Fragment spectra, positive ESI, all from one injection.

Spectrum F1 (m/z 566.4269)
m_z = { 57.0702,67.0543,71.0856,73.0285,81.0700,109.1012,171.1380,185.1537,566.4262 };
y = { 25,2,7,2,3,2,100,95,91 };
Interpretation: Tentatively CCCCCCCCC(=O)OCCOCCOCCOCCOCCOCCOC(=O)CCCCCCC (C29H56O9, [M+NH4]+). tR 528 s.
Fragment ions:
- 566.4262: C29H60NO9+ precursor
- 185.1537: C11H21O2+
- 171.1380: C10H19O2+
- 71.0856: C5H11+
- 57.0702: C4H9+
Structure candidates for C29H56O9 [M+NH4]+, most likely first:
- 0.68 CCCCCCCCC(=O)OCCOCCOCCOCCOCCOCCOC(=O)CCCCCCC
- 0.13 CCCCCCCCC(=O)OCCOCCOCCOCCOCCOCCOC(=O)C(CC)CCCC
- 0.19 something else

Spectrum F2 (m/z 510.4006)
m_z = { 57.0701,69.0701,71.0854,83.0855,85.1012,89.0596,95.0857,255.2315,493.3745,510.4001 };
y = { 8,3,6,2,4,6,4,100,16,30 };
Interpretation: [M+NH4]+ of C26H52O8; a weak lead is CCCCCCCCCCCCCC(=O)OCCOCCOCCOCCOCCOCCO or something close to it. tR 512 s.
Fragment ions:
- 510.4001: C26H56NO8+ precursor
- 493.3745: C26H53O8+ loss of NH3
- 255.2315: C16H31O2+
- 89.0596: C4H9O2+
- 71.0854: C5H11+
- 57.0701: C4H9+
Structure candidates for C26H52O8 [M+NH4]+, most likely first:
- 0.56 CCCCCCCCCCCCCC(=O)OCCOCCOCCOCCOCCOCCO
- 0.44 something else

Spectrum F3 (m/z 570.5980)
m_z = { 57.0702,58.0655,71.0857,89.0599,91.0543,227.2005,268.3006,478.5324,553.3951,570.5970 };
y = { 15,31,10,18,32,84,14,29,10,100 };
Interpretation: Ion formula C40H76N+; adduct and structure open. tR 534 s.

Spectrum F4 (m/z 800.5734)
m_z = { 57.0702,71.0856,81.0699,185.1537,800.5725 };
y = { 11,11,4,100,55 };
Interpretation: Tentatively CCCCCCCCC(=O)OCCOCCOCCOCCOCCOCCOCCOCCOCCOCCOCCOC(=O)CCCCCCCC (C40H78O14, [M+NH4]+). tR 528 s.
Fragment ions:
- 800.5725: C40H82NO14+ precursor
- 185.1537: C11H21O2+
- 81.0699: C6H9+
- 71.0856: C5H11+
- 57.0702: C4H9+
Structure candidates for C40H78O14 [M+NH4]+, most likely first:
- 0.54 CCCCCCCCC(=O)OCCOCCOCCOCCOCCOCCOCCOCCOCCOCCOCCOC(=O)CCCCCCCC
- 0.46 something else

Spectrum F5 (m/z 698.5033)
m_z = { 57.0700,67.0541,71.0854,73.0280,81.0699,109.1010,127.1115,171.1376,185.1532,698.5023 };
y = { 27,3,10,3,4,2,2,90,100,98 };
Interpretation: Likely CCCCCCCCC(=O)OCCOCCOCCOCCOCCOCCOCCOCCOCCOC(=O)CCCCCCC (C35H68O12, [M+NH4]+). tR 521 s.
Fragment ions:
- 698.5023: C35H72NO12+ precursor
- 185.1532: C11H21O2+ (*CCOC(=O)CCCCCCCC)
- 171.1376: C10H19O2+
- 71.0854: C5H11+ (*CCCCC)
- 57.0700: C4H9+ (*CCCC)
Structure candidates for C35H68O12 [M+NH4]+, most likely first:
- 0.72 CCCCCCCCC(=O)OCCOCCOCCOCCOCCOCCOCCOCCOCCOC(=O)CCCCCCC
- 0.04 CCCCCCCCC(=O)OCCOCCOCCOCCOCCOCCOCCOCCOCCOC(=O)C(CC)CCCC
- 0.24 something else

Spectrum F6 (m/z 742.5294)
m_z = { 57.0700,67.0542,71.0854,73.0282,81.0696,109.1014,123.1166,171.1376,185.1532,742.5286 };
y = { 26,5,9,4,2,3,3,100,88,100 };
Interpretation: Likely CCCCCCCCC(=O)OCCOCCOCCOCCOCCOCCOCCOCCOCCOCCOC(=O)CCCCCCC (C37H72O13, [M+NH4]+). tR 519 s.
Fragment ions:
- 742.5286: C37H76NO13+ precursor
- 185.1532: C11H21O2+ (*CCOC(=O)CCCCCCCC)
- 171.1376: C10H19O2+
- 71.0854: C5H11+ (*CCCCC)
- 67.0542: C5H7+
- 57.0700: C4H9+ (*CCCC)
Structure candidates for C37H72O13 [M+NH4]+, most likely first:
- 0.75 CCCCCCCCC(=O)OCCOCCOCCOCCOCCOCCOCCOCCOCCOCCOC(=O)CCCCCCC
- 0.04 CCCCCCCCC(=O)OCCOCCOCCOCCOCCOCCOCCOCCOCCOCCOC(=O)C(CC)CCCC
- 0.21 something else

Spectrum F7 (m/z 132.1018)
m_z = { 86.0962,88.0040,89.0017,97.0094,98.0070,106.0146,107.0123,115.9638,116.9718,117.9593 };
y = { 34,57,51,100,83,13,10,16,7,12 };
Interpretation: Ion formula C6H14NO2+; adduct and structure open. Much of the strong signal is not assigned to this ion. tR 520 s.

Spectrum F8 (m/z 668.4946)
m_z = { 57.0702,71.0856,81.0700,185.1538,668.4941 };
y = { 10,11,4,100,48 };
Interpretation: Likely CCCCCCCCC(=O)OCCOCCOCCOCCOCCOCCOCCOCCOC(=O)CCCCCCCC (C34H66O11, [M+NH4]+). tR 534 s.
Fragment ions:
- 668.4941: C34H70NO11+ precursor
- 185.1538: C11H21O2+ (*CCOC(=O)CCCCCCCC)
- 81.0700: C6H9+
- 71.0856: C5H11+ (*CCCCC)
- 57.0702: C4H9+ (*CCCC)
Structure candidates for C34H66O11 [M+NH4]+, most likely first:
- 0.71 CCCCCCCCC(=O)OCCOCCOCCOCCOCCOCCOCCOCCOC(=O)CCCCCCCC
- 0.29 something else

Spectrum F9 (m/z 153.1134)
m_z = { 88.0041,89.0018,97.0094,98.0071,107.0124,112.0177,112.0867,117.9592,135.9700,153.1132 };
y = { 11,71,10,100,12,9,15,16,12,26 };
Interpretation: Tentative composition C7H13N4+. This scan alone may not settle the call. Much of the strong signal is not assigned to this ion. tR 521 s.

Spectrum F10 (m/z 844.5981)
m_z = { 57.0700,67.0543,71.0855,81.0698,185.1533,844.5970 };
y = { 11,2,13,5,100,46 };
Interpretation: Likely CCCCCCCCC(=O)OCCOCCOCCOCCOCCOCCOCCOCCOCCOCCOCCOCCOC(=O)CCCCCCCC (C42H82O15, [M+NH4]+). tR 527 s.
Fragment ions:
- 844.5970: C42H86NO15+ precursor
- 185.1533: C11H21O2+ (*CCOC(=O)CCCCCCCC)
- 81.0698: C6H9+
- 71.0855: C5H11+ (*CCCCC)
- 57.0700: C4H9+ (*CCCC)
Structure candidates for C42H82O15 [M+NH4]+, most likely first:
- 0.72 CCCCCCCCC(=O)OCCOCCOCCOCCOCCOCCOCCOCCOCCOCCOCCOCCOC(=O)CCCCCCCC
- 0.28 something else

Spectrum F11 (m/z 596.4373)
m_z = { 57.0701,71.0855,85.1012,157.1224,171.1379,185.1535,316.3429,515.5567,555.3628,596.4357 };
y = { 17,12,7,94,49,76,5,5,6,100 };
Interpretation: Likely CCCCCCCCC(=O)OCCOCCOCCOCCOCCOCCOCCOC(=O)CCCCCC (C30H58O10, [M+NH4]+). tR 513 s.
Fragment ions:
- 596.4357: C30H62NO10+ precursor
- 185.1535: C11H21O2+ (*CCOC(=O)CCCCCCCC)
- 171.1379: C10H19O2+ (*COC(=O)CCCCCCCC)
- 157.1224: C9H17O2+
- 85.1012: C6H13+ (*CCCCCC)
- 71.0855: C5H11+ (*CCCCC)
- 57.0701: C4H9+ (*CCCC)
Structure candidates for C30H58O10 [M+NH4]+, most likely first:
- 0.75 CCCCCCCCC(=O)OCCOCCOCCOCCOCCOCCOCCOC(=O)CCCCCC
- 0.25 something else

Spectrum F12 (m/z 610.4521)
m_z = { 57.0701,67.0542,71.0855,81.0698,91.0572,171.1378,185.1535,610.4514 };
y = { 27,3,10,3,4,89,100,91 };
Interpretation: Likely CCCCCCCCC(=O)OCCOCCOCCOCCOCCOCCOCCOC(=O)CCCCCCC (C31H60O10, [M+NH4]+). Class: Glycerolipids. tR 525 s.
Fragment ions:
- 610.4514: C31H64NO10+ precursor
- 185.1535: C11H21O2+ (*CCOC(=O)CCCCCCCC)
- 171.1378: C10H19O2+
- 71.0855: C5H11+ (*CCCCC)
- 57.0701: C4H9+ (*CCCC)
Structure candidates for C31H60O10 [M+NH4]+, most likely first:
- 0.72 CCCCCCCCC(=O)OCCOCCOCCOCCOCCOCCOCCOC(=O)CCCCCCC
- 0.04 CCCCCCCCC(=O)OCCOCCOCCOCCOCCOCCOCCOC(=O)C(CC)CCCC
- 0.24 something else

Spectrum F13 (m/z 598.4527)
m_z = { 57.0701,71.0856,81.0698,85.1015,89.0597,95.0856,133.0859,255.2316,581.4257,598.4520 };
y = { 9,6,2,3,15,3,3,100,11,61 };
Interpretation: [M+NH4]+ of C30H60O10; probably CCCCCCCCCCCCCC(=O)OCCOCCOCCOCCOCCOCCOCCOCCO or a near isomer. tR 510 s.
Fragment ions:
- 598.4520: C30H64NO10+ precursor
- 581.4257: C30H61O10+ loss of NH3
- 255.2316: C16H31O2+
- 89.0597: C4H9O2+
- 71.0856: C5H11+
- 57.0701: C4H9+
Structure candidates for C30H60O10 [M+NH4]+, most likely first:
- 0.75 CCCCCCCCCCCCCC(=O)OCCOCCOCCOCCOCCOCCOCCOCCO
- 0.25 something else

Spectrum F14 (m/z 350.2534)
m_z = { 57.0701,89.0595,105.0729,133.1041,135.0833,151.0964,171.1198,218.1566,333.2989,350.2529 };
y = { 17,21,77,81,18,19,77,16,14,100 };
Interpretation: Fragments with one fitting formula: 89.0595 C4H9O2+, 57.0701 C4H9+. Often a marker: 89.0595 (polyethylene glycol unit); isomers are possible. Formula: undetermined. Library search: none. tR 518 s.

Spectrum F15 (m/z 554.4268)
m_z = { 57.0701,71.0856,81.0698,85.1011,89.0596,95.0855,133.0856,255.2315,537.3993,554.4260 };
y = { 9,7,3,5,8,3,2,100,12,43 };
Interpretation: [M+NH4]+ of C28H56O9; a weak lead is CCCCCCCCCCCCCC(=O)OCCOCCOCCOCCOCCOCCOCCO or something close to it. tR 511 s.
Fragment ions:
- 554.4260: C28H60NO9+ precursor
- 537.3993: C28H57O9+ loss of NH3
- 255.2315: C16H31O2+
- 89.0596: C4H9O2+
- 85.1011: C6H13+
- 71.0856: C5H11+
- 57.0701: C4H9+
Structure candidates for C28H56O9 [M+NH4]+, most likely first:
- 0.70 CCCCCCCCCCCCCC(=O)OCCOCCOCCOCCOCCOCCOCCO
- 0.30 something else

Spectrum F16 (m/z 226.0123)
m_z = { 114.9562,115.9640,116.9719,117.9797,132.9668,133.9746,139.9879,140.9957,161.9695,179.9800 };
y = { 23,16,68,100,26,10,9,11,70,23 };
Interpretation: Reads as inorganic or metal-containing ion. tR 530 s.

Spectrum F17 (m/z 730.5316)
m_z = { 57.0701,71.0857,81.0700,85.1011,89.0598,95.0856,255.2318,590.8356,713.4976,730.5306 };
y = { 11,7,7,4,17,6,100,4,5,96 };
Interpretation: [M+NH4]+ of C36H72O13; probably CCCCCCCCCCCCCC(=O)OCCOCCOCCOCCOCCOCCOCCOCCOCCOCCOCCO or a near isomer. tR 509 s.
Fragment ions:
- 730.5306: C36H76NO13+ precursor
- 255.2318: C16H31O2+
- 95.0856: C7H11+
- 89.0598: C4H9O2+
- 85.1011: C6H13+
- 81.0700: C6H9+
- 71.0857: C5H11+
- 57.0701: C4H9+
Structure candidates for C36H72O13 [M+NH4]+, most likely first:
- 0.71 CCCCCCCCCCCCCC(=O)OCCOCCOCCOCCOCCOCCOCCOCCOCCOCCOCCO
- 0.29 something else

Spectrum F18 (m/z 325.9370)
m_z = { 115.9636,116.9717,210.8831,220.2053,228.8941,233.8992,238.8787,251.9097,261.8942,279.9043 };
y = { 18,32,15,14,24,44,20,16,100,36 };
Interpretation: Reads as inorganic or metal-containing ion. tR 520 s.

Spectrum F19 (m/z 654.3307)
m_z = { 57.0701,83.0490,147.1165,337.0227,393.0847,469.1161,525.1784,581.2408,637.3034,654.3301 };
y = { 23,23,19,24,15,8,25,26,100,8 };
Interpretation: Tentatively CC(C)(C)c1ccc(OP2(=O)OCC3(CO2)COP(=O)(Oc2ccc(C(C)(C)C)cc2C(C)(C)C)OC3)c(C(C)(C)C)c1 (C33H50O8P2, [M+NH4]+). tR 514 s.
Fragment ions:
- 654.3301: C33H54NO8P2+ precursor
- 637.3034: C33H51O8P2+ loss of NH3
- 581.2408: C29H43O8P2+ loss of C4H11N
- 525.1784: C25H35O8P2+
- 469.1161: C21H27O8P2+
- 393.0847: C15H23O8P2+
- 337.0227: C11H15O8P2+
- 147.1165: C11H15+
- 83.0490: C5H7O+
- 57.0701: C4H9+
Structure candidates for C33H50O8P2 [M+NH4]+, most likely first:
- 0.64 CC(C)(C)c1ccc(OP2(=O)OCC3(CO2)COP(=O)(Oc2ccc(C(C)(C)C)cc2C(C)(C)C)OC3)c(C(C)(C)C)c1
- 0.36 something else

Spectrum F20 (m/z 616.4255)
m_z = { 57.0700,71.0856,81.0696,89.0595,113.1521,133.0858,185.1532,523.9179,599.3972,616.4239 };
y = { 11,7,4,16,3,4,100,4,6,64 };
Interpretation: Tentatively CCCCCCCCC(=O)OCCOCCOCCOCCOCCOCCOCCOCCOCCOCCO (C29H58O12, [M+NH4]+). tR 517 s.
Fragment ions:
- 616.4239: C29H62NO12+ precursor
- 185.1532: C11H21O2+
- 89.0595: C4H9O2+
- 71.0856: C5H11+
- 57.0700: C4H9+
Structure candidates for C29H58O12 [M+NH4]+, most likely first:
- 0.69 CCCCCCCCC(=O)OCCOCCOCCOCCOCCOCCOCCOCCOCCOCCO
- 0.31 something else

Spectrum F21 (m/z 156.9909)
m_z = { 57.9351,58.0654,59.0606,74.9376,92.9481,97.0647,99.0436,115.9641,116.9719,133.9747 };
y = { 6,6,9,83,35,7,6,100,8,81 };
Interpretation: Reads as inorganic or metal-containing ion. tR 512 s.

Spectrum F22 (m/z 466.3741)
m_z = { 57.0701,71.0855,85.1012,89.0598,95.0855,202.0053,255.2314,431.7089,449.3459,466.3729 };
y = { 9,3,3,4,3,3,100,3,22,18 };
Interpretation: [M+NH4]+ of C24H48O7; a weak lead is CCCCCCCCCCCCCC(=O)OCCOCCOCCOCCOCCO or something close to it. tR 513 s.
Fragment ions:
- 466.3729: C24H52NO7+ precursor
- 449.3459: C24H49O7+ loss of NH3
- 255.2314: C16H31O2+
- 57.0701: C4H9+
Structure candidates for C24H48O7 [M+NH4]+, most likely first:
- 0.70 CCCCCCCCCCCCCC(=O)OCCOCCOCCOCCOCCO
- 0.30 something else

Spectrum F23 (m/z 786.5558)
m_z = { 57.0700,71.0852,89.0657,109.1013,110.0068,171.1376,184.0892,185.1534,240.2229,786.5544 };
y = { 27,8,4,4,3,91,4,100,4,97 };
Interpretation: Likely CCCCCCCCC(=O)OCCOCCOCCOCCOCCOCCOCCOCCOCCOCCOCCOC(=O)CCCCCCC (C39H76O14, [M+NH4]+). tR 517 s.
Fragment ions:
- 786.5544: C39H80NO14+ precursor
- 185.1534: C11H21O2+ (*CCOC(=O)CCCCCCCC)
- 171.1376: C10H19O2+
- 71.0852: C5H11+ (*CCCCC)
- 57.0700: C4H9+ (*CCCC)
Structure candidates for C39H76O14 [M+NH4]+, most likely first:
- 0.79 CCCCCCCCC(=O)OCCOCCOCCOCCOCCOCCOCCOCCOCCOCCOCCOC(=O)CCCCCCC
- 0.05 CCCCCCCCC(=O)OCCOCCOCCOCCOCCOCCOCCOCCOCCOCCOCCOC(=O)C(CC)CCCC
- 0.16 something else

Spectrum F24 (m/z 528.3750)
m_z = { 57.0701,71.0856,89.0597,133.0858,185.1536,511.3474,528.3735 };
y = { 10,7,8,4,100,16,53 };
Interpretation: Tentatively CCCCCCCCC(=O)OCCOCCOCCOCCOCCOCCOCCOCCO (C25H50O10, [M+NH4]+). tR 511 s.
Fragment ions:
- 528.3735: C25H54NO10+ precursor
- 511.3474: C25H51O10+ loss of NH3
- 185.1536: C11H21O2+
- 89.0597: C4H9O2+
- 71.0856: C5H11+
- 57.0701: C4H9+
Structure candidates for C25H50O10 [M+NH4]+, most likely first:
- 0.66 CCCCCCCCC(=O)OCCOCCOCCOCCOCCOCCOCCOCCO
- 0.34 something else

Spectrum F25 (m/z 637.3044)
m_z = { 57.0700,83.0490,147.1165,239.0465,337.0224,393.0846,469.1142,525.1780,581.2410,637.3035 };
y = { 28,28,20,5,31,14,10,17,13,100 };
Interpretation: Tentative composition C33H51O8P2+. tR 515 s.
Fragment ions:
- 637.3035: C33H51O8P2+ precursor
- 581.2410: C29H43O8P2+ loss of C4H8
- 525.1780: C25H35O8P2+
- 393.0846: C15H23O8P2+
- 337.0224: C11H15O8P2+
- 239.0465: C11H12O4P+
- 147.1165: C11H15+
- 83.0490: C5H7O+
- 57.0700: C4H9+

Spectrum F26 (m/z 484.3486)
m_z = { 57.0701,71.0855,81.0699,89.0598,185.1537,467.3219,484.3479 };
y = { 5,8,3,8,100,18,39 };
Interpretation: Likely CCCCCCCCC(=O)OCCOCCOCCOCCOCCOCCOCCO (C23H46O9, [M+NH4]+). tR 528 s.
Fragment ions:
- 484.3479: C23H50NO9+ precursor
- 467.3219: C23H47O9+ loss of NH3
- 185.1537: C11H21O2+ (*CCOC(=O)CCCCCCCC)
- 89.0598: C4H9O2+ (*CCOCCO)
- 71.0855: C5H11+ (*CCCCC)
- 57.0701: C4H9+ (*CCCC)
Structure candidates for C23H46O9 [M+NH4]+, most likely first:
- 0.72 CCCCCCCCC(=O)OCCOCCOCCOCCOCCOCCOCCO
- 0.28 something else

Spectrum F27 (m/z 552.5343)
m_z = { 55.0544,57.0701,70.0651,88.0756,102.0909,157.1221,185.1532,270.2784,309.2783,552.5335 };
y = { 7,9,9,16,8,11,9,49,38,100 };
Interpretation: Tentative composition C35H70NO3+. tR 516 s.
Fragment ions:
- 552.5335: C35H70NO3+ precursor
- 309.2783: C20H37O2+
- 270.2784: C17H36NO+
- 185.1532: C11H21O2+
- 157.1221: C9H17O2+
- 102.0909: C5H12NO+
- 88.0756: C4H10NO+
- 70.0651: C4H8N+
- 57.0701: C4H9+
- 55.0544: C4H7+

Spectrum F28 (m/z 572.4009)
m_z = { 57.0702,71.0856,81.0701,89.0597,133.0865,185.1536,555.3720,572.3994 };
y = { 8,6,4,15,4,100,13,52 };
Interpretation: Likely CCCCCCCCC(=O)OCCOCCOCCOCCOCCOCCOCCOCCOCCO (C27H54O11, [M+NH4]+). tR 513 s.
Fragment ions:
- 572.3994: C27H58NO11+ precursor
- 555.3720: C27H55O11+ loss of NH3
- 185.1536: C11H21O2+ (*CCOC(=O)CCCCCCCC)
- 133.0865: C6H13O3+ (*CCOCCOCCO)
- 89.0597: C4H9O2+ (*CCOCCO)
- 71.0856: C5H11+ (*CCCCC)
- 57.0702: C4H9+ (*CCCC)
Structure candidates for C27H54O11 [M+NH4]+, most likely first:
- 0.71 CCCCCCCCC(=O)OCCOCCOCCOCCOCCOCCOCCOCCOCCO
- 0.29 something else

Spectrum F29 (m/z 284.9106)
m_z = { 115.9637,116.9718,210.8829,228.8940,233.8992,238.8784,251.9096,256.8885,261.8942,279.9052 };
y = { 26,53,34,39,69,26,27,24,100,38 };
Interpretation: Reads as inorganic or metal-containing ion. tR 526 s.

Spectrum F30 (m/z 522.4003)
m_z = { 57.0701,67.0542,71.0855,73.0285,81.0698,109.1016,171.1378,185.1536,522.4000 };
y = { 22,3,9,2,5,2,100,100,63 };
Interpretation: Likely CCCCCCCCC(=O)OCCOCCOCCOCCOCCOC(=O)CCCCCCC (C27H52O8, [M+NH4]+). tR 531 s.
Fragment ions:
- 522.4000: C27H56NO8+ precursor
- 185.1536: C11H21O2+ (*CCOC(=O)CCCCCCCC)
- 171.1378: C10H19O2+
- 81.0698: C6H9+
- 71.0855: C5H11+ (*CCCCC)
- 57.0701: C4H9+ (*CCCC)
Structure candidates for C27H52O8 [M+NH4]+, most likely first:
- 0.75 CCCCCCCCC(=O)OCCOCCOCCOCCOCCOC(=O)CCCCCCC
- 0.25 something else

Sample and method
Organism or sample type: Pseudomonas aeruginosa
Mass spectrometer: Q Exactive
Study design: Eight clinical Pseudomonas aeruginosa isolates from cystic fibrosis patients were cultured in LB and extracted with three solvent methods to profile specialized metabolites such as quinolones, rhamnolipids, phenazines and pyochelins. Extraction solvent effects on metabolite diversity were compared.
Sample metadata: material: culture; health: cystic fibrosis clinical isolate; medium: Lysogeny Broth (LB); strain: isolate VVP39; extract: ethyl acetate then methanol
Title: P aeruginosa specialized metabolome
Repository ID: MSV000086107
